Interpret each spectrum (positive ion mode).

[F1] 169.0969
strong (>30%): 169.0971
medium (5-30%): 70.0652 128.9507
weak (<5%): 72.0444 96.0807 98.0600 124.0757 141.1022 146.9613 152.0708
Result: Tentatively Cyclo(-Ala-Pro), CC1N=C(O)C2CCCN2C1=O or a related isomer (C8H12N2O2, [M+H]+). Likely class: Carboxylic acids and derivatives. Estimated probability 0.51. RT = 155 s.
Ranked candidates for C8H12N2O2 [M+H]+: Cyclo(-Ala-Pro), CC1N=C(O)C2CCCN2C1=O, p=47%; CC1C(=O)NC(=O)C2CCCN12, p=3%; something else, p=50%
Peak assignments: 169.0971 C8H13N2O2+ (precursor); 141.1022 C7H13N2O+; 98.0600 C5H8NO+; 72.0444 C3H6NO+; 70.0652 C4H8N+

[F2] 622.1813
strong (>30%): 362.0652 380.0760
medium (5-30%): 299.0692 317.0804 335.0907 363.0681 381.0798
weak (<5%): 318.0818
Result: Candidate ion formulas, none certain: C34H28N3O9+ (score 0.17, explains 100%). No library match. RT = 218 s

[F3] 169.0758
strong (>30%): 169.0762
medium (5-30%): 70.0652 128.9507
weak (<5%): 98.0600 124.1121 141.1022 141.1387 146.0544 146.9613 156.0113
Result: Ion formula C11H9N2+; adduct and structure open. RT = 218 s

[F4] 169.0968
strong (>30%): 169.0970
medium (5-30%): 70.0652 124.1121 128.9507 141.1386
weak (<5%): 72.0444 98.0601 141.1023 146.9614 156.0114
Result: Likely Cyclo(-Ala-Pro), CC1N=C(O)C2CCCN2C1=O (C8H12N2O2, [M+H]+). RT = 209 s

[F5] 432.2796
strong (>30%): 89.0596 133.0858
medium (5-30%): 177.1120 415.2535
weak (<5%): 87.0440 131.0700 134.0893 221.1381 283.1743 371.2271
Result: Likely Nonaethylene glycol, OCCOCCOCCOCCOCCOCCOCCOCCOCCO (C18H38O10, [M+NH4]+). Likely class: Organooxygen compounds. Estimated probability 0.88. RT = 198 s.
Ranked candidates for C18H38O10 [M+NH4]+: Nonaethylene glycol, OCCOCCOCCOCCOCCOCCOCCOCCOCCO, p=88%; something else, p=12%
Peak assignments: 415.2535 C18H39O10+; 371.2271 C16H35O9+ from *OCCOCCOCCOCCOCCOCCOCCOCCO; 177.1120 C8H17O4+ from *CCOCCOCCOCCO; 133.0858 C6H13O3+ from *CCOCCOCCO; 89.0596 C4H9O2+ from *CCOCCO; 87.0440 C4H7O2+

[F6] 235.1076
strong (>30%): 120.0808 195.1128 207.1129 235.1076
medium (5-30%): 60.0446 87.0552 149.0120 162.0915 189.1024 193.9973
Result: Ion formula C12H15N2O3+; adduct and structure open. Likely class: Carboxylic acids and derivatives. This scan alone may not settle the call. Estimated probability 0.96. RT = 207 s.
Ranked candidates: CYCLO(-PHE-SER), O=C1NC(Cc2ccccc2)C(=O)NC1CO as [M+H]+, p=34%; Ser-phe, NC(CO)C(=O)NC(Cc1ccccc1)C(=O)O as [M+H-H2O]+, p=5%; something else, p=61%
Peak assignments: 235.1076 C12H15N2O3+ (precursor); 207.1129 C11H15N2O2+; 189.1024 C11H13N2O+; 162.0915 C10H12NO+; 120.0808 C8H10N+; 87.0552 C3H7N2O+; 60.0446 C2H6NO+

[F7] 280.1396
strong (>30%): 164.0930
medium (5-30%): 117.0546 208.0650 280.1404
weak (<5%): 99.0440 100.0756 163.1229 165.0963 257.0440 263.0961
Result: Tentatively N6-Ethyl-deoxyadenosine, CCNc1ncnc2c1ncn2C1CC(O)C(CO)O1 (C12H17N5O3, [M+H]+). Likely class: Purine nucleosides. Estimated probability 0.51. RT = 190 s.
Ranked candidates for C12H17N5O3 [M+H]+: N6-Ethyl-deoxyadenosine, CCNc1ncnc2c1ncn2C1CC(O)C(CO)O1, p=51%; something else, p=49%
Peak assignments: 280.1404 C12H18N5O3+ (precursor); 164.0930 C7H10N5+; 163.1229 C10H15N2+; 117.0546 C5H9O3+

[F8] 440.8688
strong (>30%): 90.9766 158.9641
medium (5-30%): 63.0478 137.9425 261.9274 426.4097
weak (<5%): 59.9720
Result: Likely inorganic or metal-containing ion. Estimated probability 0.65. RT = 115 s

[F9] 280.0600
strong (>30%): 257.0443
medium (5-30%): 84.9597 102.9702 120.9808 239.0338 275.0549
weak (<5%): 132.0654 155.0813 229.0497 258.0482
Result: Probably not a sample metabolite as such: calcium adduct ion, CaC10H14N3O4+. Estimated probability 0.51. RT = 185 s

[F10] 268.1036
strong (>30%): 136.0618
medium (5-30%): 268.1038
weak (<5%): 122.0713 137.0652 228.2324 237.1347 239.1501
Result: Likely formula C10H13N5O4 ([M+H]+, ion C10H14N5O4+). Estimated probability 0.87. RT = 124 s.
Ranked candidates for C10H13N5O4 [M+H]+: Adenosine, Nc1ncnc2c1ncn2C1OC(CO)C(O)C1O, p=33%; 2-(hydroxymethyl)-5-(2-imino-1H-purin-9-yl)oxolane-3,4-diol, N=c1nc2c(c[nH]1)ncn2C1OC(CO)C(O)C1O, p=6%; Nc1nncc2c1ncn2C1OC(CO)C(O)C1O, p=3%; 2-(6-aminopurin-9-yl)oxane-3,4,5-triol, Nc1ncnc2c1ncn2C1OCC(O)C(O)C1O, p=3%; something else, p=55%
Peak assignments: 268.1038 C10H14N5O4+ (precursor); 136.0618 C5H6N5+

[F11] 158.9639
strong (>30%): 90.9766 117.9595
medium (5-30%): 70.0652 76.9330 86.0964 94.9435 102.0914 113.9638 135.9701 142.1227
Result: Likely inorganic or metal-containing ion. Estimated probability 0.80. RT = 116 s

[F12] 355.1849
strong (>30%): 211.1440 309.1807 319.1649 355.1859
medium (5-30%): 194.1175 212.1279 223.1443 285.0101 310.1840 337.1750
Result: Tentatively CC(C)CC1C(=O)N2CCCC2C2(O)OC(C(=O)O)(C(C)C)C(=O)N12 or a related isomer (C17H26N2O6, [M+H]+). Estimated probability 0.50. RT = 234 s.
Ranked candidates for C17H26N2O6 [M+H]+: CC(C)CC1C(=O)N2CCCC2C2(O)OC(C(=O)O)(C(C)C)C(=O)N12, p=27%; something else, p=73%
Peak assignments: 355.1859 C17H27N2O6+ (precursor); 337.1750 C17H25N2O5+; 319.1649 C17H23N2O4+; 309.1807 C16H25N2O4+; 223.1443 C12H19N2O2+; 212.1279 C11H18NO3+; 211.1440 C11H19N2O2+; 194.1175 C11H16NO2+

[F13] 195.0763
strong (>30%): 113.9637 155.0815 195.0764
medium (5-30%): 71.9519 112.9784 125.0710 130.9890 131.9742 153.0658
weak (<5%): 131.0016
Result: Tentative composition C9H11N2O3+. Estimated probability 0.66. RT = 158 s.
Peak assignments: 195.0764 C9H11N2O3+ (precursor); 153.0658 C7H9N2O2+; 125.0710 C6H9N2O+

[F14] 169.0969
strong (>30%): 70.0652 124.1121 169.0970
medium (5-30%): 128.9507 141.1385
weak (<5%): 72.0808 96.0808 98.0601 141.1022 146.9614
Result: Ion formula C8H13N2O2+; adduct and structure open. RT = 231 s

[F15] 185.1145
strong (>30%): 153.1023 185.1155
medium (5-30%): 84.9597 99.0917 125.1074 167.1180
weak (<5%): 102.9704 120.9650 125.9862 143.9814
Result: Low-mass fragments fit 153.1023 C8H13N2O+, 125.1074 C7H13N2+. Formula: undetermined. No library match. RT = 126 s

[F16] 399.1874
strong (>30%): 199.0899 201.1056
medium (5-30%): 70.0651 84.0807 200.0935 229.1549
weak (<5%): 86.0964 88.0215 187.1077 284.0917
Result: Low-mass fragments fit 84.0807 C5H10N+, 70.0651 C4H8N+. Possible markers: 84.0807 (lysine or pipecolate immonium). Formula: undetermined. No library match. RT = 190 s

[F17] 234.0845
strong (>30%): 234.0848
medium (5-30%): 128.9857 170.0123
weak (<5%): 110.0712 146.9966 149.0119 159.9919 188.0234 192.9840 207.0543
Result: Ion formula C9H13N3NaO3+; adduct and structure open. Another ion of the same compound would help confirm this. RT = 160 s

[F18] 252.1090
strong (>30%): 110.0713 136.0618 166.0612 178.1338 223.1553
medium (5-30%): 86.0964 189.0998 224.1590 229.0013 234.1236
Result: Tentatively Deoxyadenosine, Nc1ncnc2c1ncn2C1CC(O)C(CO)O1 (C10H13N5O3, [M+H]+). This scan alone may not settle the call. Estimated probability 0.51. RT = 128 s.
Ranked candidates for C10H13N5O3 [M+H]+: Deoxyadenosine, Nc1ncnc2c1ncn2C1CC(O)C(CO)O1, p=51%; 5'-deoxyadenosine, CC1OC(n2cnc3c(N)ncnc32)C(O)C1O, p=5%; something else, p=44%
Peak assignments: 166.0612 C7H8N3O2+; 136.0618 C5H6N5+; 110.0713 C5H8N3+

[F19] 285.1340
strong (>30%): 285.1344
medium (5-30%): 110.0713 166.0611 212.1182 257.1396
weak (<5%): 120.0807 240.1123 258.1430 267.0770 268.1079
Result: Tentatively CYCLO(-HIS-PHE), O=C1NC(Cc2cnc[nH]2)C(=O)NC1Cc1ccccc1 or a related isomer (C15H16N4O2, [M+H]+). Likely class: Carboxylic acids and derivatives. Estimated probability 0.64. RT = 187 s.
Ranked candidates: CYCLO(-HIS-PHE), O=C1NC(Cc2cnc[nH]2)C(=O)NC1Cc1ccccc1 as [M+H]+, p=64%; Phe-his, NC(Cc1ccccc1)C(=O)NC(Cc1cnc[nH]1)C(=O)O as [M+H-H2O]+, p=7%; something else, p=29%
Peak assignments: 285.1344 C15H17N4O2+ (precursor); 268.1079 C15H14N3O2+; 257.1396 C14H17N4O+; 240.1123 C14H14N3O+; 212.1182 C13H14N3+; 166.0611 C7H8N3O2+; 120.0807 C8H10N+; 110.0713 C5H8N3+

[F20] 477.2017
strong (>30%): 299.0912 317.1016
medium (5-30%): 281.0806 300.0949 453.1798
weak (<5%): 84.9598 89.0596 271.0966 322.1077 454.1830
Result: Tentative composition C27H29N2O6+. Another ion of the same compound would help confirm this. Estimated probability 0.52. RT = 228 s.
Peak assignments: 317.1016 C17H17O6+; 299.0912 C17H15O5+; 281.0806 C17H13O4+

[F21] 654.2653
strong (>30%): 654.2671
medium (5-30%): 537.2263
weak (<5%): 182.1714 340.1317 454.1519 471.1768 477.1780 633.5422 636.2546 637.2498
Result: Precursor loses H2O to 636.2546. Candidate ion formulas, none certain: C33H40N3O11+ (score 0.23, explains 53%). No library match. RT = 217 s

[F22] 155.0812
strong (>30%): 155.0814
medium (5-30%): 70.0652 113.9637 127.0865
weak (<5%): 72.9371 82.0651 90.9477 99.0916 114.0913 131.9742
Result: Ion formula C7H11N2O2+; adduct and structure open. RT = 227 s

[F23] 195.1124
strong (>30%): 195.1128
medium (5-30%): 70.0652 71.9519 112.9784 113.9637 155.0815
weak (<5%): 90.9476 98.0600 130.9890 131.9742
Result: Likely formula C10H14N2O2 ([M+H]+, ion C10H15N2O2+). RT = 216 s

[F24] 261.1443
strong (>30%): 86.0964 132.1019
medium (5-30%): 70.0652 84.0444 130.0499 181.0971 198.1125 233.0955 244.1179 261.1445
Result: Tentatively 2-[[(4S)-4-amino-4-carboxybutanoyl]amino]hexanoic acid, CCCCC(NC(=O)CCC(N)C(=O)O)C(=O)O or a related isomer (C11H20N2O5, [M+H]+). Likely class: Carboxylic acids and derivatives. Estimated probability 0.51. RT = 191 s.
Ranked candidates for C11H20N2O5 [M+H]+: gamma-Glutamylleucine, CC(C)CC(NC(=O)CCC(N)C(=O)O)C(=O)O, p=30%; gamma-Glu-Ile, CCC(C)C(NC(=O)CCC(N)C(=O)O)C(=O)O, p=15%; 2-[[(4S)-4-amino-4-carboxybutanoyl]amino]hexanoic acid, CCCCC(NC(=O)CCC(N)C(=O)O)C(=O)O, p=8%; something else, p=47%
Peak assignments: 261.1445 C11H21N2O5+ (precursor); 244.1179 C11H18NO5+; 198.1125 C10H16NO3+; 181.0971 C9H13N2O2+; 132.1019 C6H14NO2+; 130.0499 C5H8NO3+; 86.0964 C5H12N+; 84.0444 C4H6NO+; 70.0652 C4H8N+

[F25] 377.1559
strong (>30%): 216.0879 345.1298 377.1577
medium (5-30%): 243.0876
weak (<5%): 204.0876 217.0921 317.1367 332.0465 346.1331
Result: Precursor loses CH4O to 345.1298. Candidate ion formulas, none certain: C16H29N2O4S2+ (score 0.14, explains 83%). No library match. RT = 220 s

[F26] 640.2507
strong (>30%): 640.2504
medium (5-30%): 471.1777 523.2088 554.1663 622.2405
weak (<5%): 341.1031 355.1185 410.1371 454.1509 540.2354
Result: Precursor loses H2O to 622.2405. Candidate ion formulas, none certain: C32H38N3O11+ (score 0.19, explains 100%). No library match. RT = 192 s

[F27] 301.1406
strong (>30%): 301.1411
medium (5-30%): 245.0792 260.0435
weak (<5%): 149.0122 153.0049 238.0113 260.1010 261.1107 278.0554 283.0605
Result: Precursor loses C4H8 to 245.0792. Formula: undetermined. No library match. RT = 157 s

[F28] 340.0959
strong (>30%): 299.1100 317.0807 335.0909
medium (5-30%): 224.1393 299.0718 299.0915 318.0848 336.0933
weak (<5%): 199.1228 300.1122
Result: Tentative composition C17H15ClN5O+. Another ion of the same compound would help confirm this. Much of the strong signal is not assigned to this ion. RT = 218 s

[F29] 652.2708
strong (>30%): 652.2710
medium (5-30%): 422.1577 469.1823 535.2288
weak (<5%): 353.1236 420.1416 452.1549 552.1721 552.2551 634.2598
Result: Precursor loses H2O to 634.2598. Candidate ion formulas, none certain: C30H42N3O13+ (score 0.55, explains 96%); C31H46N3O8S2+ (score 0.08, explains 100%). If right, neutral C30H41N3O13, [M+H]+. Assuming C30H42N3O13+: fragments: 634.2598 C30H40N3O12+, 552.2551 C26H38N3O10+, 552.1721 C25H30NO13+, 535.2288 C26H35N2O10+, 469.1823 C21H29N2O10+, 452.1549 C21H26NO10+, 353.1236 C17H21O8+. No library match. RT = 199 s

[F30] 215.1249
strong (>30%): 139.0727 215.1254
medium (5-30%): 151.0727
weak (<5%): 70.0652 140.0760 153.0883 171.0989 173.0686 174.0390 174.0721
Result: Tentatively 2-N,4-N-bis(methoxymethyl)-1,3,5-triazine-2,4,6-triamine, COCNc1nc(N)nc(NCOC)n1 or a related isomer (C7H14N6O2, [M+H]+). Estimated probability 0.51. RT = 127 s.
Ranked candidates for C7H14N6O2 [M+H]+: 2-N,2-N-bis(methoxymethyl)-1,3,5-triazine-2,4,6-triamine, COCN(COC)c1nc(N)nc(N)n1, p=30%; 2-N,4-N-bis(methoxymethyl)-1,3,5-triazine-2,4,6-triamine, COCNc1nc(N)nc(NCOC)n1, p=30%; something else, p=40%

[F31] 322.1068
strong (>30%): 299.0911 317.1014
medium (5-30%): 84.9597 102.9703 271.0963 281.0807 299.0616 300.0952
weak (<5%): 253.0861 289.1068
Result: Likely metal adduct ion. Estimated probability 0.56. RT = 226 s

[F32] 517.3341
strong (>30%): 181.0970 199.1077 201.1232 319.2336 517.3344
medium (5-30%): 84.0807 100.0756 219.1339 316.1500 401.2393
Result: Tentatively abloxime / IC202C, NCCCCCN(O)C(=O)CCC(=O)NCCCCCN(O)C(=O)CCC(=O)NCCCCC=NO or a related isomer (C23H44N6O7, [M+H]+). Estimated probability 0.64. RT = 189 s.
Ranked candidates for C23H44N6O7 [M+H]+: abloxime / IC202C, NCCCCCN(O)C(=O)CCC(=O)NCCCCCN(O)C(=O)CCC(=O)NCCCCC=NO, p=21%; something else, p=79%
Peak assignments: 517.3344 C23H45N6O7+ (precursor); 401.2393 C18H33N4O6+; 319.2336 C14H31N4O4+; 316.1500 C13H22N3O6+; 219.1339 C9H19N2O4+; 201.1232 C9H17N2O3+; 199.1077 C9H15N2O3+; 181.0970 C9H13N2O2+; 100.0756 C5H10NO+; 84.0807 C5H10N+

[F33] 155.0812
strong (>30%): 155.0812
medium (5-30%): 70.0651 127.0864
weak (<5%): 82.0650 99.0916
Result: Tentatively Cyclo-prolylglycine, O=C1NCC(=O)N2CCCC12 or a related isomer (C7H10N2O2, [M+H]+). Likely class: Carboxylic acids and derivatives. Estimated probability 0.66. RT = 186 s.
Ranked candidates for C7H10N2O2 [M+H]+: Cyclo-prolylglycine, O=C1NCC(=O)N2CCCC12, p=66%; something else, p=34%
Peak assignments: 155.0812 C7H11N2O2+ (precursor); 127.0864 C6H11N2O+; 99.0916 C5H11N2+; 82.0650 C5H8N+; 70.0651 C4H8N+

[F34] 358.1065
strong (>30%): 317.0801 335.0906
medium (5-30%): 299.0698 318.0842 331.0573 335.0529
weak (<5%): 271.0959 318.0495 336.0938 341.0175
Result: Tentative composition C17H17ClN5O2+. Estimated probability 0.70. RT = 219 s.
Peak assignments: 317.0801 C15H14ClN4O2+; 299.0698 C15H12ClN4O+

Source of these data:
Species: Micromonospora chokoriensis
Mass spectrometer: Q Exactive
Study design: Micromonospora chokoriensis strains were grown on A1 agar and extracted to look for desferrioxamine and ferrioxamine siderophores.
Extract: Bligh and Dyer extraction, lower layer, methanol reconstituted
Method: Q Exactive
Medium: A1 agar
Project: Micromonospora DesFerrioxamines
